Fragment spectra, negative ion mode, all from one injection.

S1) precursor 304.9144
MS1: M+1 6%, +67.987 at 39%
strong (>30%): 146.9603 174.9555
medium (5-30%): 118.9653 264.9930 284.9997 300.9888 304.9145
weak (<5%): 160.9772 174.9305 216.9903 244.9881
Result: Reads as inorganic or metal-containing ion. Confidence 0.80. RT 427 s. Collision energy 40.

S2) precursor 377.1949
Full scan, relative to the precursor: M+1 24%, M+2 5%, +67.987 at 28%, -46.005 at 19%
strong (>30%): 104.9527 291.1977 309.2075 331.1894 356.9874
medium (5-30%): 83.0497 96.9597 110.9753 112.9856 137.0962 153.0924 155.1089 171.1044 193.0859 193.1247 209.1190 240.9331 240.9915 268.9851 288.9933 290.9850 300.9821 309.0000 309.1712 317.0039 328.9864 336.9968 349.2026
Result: Composition C19H30NaO6-; not identified further. Another ion of the same compound would help confirm this. RT 425 s. Collision energy 40.

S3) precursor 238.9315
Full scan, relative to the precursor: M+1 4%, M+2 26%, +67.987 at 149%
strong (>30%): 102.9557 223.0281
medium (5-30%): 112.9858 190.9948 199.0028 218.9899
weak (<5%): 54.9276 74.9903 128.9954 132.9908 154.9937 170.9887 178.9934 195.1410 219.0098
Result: Probably not a sample metabolite as such: salt cluster ion, C3H3O6ClNa3-. Confidence 0.93. RT 426 s. Collision energy 40.

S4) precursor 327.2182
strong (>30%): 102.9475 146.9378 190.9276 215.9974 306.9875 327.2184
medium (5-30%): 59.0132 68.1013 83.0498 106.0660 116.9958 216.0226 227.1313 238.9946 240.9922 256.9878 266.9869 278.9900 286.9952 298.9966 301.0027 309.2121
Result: No annotation. The spectrum may be mixed. RT 428 s. Collision energy 40.

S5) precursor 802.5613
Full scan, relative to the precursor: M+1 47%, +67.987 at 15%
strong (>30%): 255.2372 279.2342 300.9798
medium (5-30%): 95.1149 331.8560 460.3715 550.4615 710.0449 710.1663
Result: Composition C43H81NO10P-; not identified further. RT 427 s. Collision energy 40.

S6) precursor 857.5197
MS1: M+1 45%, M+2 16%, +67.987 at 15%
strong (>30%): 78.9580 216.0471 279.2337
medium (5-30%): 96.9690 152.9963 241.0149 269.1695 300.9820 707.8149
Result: Probably PI 36:4, C45H79O13P, as [M-H]-. Confidence 0.75. RT 427 s. Collision energy 40.
Annotated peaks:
96.9690 = H2O4P-
78.9580 = O3P-

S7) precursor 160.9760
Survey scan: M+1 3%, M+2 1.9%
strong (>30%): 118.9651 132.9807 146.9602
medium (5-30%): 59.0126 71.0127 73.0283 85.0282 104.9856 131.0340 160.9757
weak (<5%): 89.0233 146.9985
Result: Mass differences fit CO to 132.9807, C2H2O to 118.9651. RT 429 s. Collision energy 40.

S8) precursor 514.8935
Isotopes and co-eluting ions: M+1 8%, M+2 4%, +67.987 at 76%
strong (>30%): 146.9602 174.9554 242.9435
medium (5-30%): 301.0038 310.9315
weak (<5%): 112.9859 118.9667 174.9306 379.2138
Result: Reads as inorganic or metal-containing ion. A better scan would help confirm this. Confidence 0.78. RT 430 s. Collision energy 40.

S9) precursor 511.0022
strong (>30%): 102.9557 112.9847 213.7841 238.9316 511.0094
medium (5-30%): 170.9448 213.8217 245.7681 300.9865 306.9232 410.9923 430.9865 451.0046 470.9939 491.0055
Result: Reads as inorganic or metal-containing ion. Confidence 0.65. The spectrum may be mixed. RT 427 s. Collision energy 40.

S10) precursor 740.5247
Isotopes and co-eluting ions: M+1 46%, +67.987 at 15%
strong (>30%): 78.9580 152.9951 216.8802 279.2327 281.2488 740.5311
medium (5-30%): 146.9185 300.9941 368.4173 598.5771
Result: Composition C41H75NO8P-; not identified further. RT 425 s. Collision energy 40.

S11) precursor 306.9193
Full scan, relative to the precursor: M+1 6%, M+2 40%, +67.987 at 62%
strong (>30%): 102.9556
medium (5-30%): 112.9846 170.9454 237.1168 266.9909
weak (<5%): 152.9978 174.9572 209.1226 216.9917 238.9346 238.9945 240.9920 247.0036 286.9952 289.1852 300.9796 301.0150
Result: Reads as inorganic or metal-containing ion. Confidence 0.80. RT 428 s. Collision energy 40.

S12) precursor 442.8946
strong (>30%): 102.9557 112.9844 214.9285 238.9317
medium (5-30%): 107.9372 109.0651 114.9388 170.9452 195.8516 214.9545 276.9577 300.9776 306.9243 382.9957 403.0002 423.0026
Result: Reads as inorganic or metal-containing ion. Confidence 0.65. The spectrum may be mixed. RT 428 s. Collision energy 40.

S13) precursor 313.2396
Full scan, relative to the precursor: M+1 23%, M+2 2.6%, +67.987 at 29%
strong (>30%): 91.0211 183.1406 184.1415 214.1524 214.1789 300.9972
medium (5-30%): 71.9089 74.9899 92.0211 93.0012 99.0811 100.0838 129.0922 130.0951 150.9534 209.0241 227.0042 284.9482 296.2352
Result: Best ion formula, uncertain: C18H33O4-. A better scan would help confirm this. Much of the strong signal is not assigned to this ion. RT 429 s. Collision energy 40.

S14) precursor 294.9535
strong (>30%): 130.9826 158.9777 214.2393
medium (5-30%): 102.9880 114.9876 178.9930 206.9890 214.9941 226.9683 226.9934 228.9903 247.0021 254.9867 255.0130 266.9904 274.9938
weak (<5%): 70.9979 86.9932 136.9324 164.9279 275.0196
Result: Reads as inorganic or metal-containing ion. A better scan would help confirm this. Confidence 0.78. The spectrum may be mixed. RT 426 s. Collision energy 40.

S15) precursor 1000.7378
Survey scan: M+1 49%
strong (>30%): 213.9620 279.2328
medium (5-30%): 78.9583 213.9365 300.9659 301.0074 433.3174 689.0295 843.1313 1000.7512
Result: Best ion formula, uncertain: C59H103NO9P-. RT 427 s. Collision energy 40.

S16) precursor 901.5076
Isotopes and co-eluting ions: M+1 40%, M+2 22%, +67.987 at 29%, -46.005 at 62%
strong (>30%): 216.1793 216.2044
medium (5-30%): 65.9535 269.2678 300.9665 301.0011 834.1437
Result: Best ion formula, uncertain: C44H79NaO15P-. Another ion of the same compound would help confirm this. Much of the strong signal is not assigned to this ion. RT 425 s. Collision energy 40.

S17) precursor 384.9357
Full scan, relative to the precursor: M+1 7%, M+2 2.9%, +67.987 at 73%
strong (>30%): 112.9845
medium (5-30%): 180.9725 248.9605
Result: Probably not a sample metabolite as such: salt cluster ion, C6O6F9Na2-. Confidence 0.96. RT 429 s. Collision energy 40.

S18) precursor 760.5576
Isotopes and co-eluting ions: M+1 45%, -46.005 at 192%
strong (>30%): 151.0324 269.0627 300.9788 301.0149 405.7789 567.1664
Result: Best ion formula, uncertain: C41H78NO11-. Another ion of the same compound would help confirm this. Much of the strong signal is not assigned to this ion. RT 427 s. Collision energy 40.

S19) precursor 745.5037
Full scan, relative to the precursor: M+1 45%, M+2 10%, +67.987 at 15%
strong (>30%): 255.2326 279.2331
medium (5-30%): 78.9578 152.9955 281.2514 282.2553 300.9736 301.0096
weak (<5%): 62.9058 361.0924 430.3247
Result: Composition C40H74O10P-; not identified further. RT 430 s. Collision energy 40.

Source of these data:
Sample origin: Triticum aestivum
Acquired on: Thermo Q Exactive HF-X Orbitrap
This injection: material: grain; strain: Zhengmai 7698; extract: 80% methanol; method: negative polarity, C18; sample source: wheat grains; chromatography: Reversed phase; Thermo Hypersil GOLD C18 (100 x 2.1mm, 1.9um)
Study: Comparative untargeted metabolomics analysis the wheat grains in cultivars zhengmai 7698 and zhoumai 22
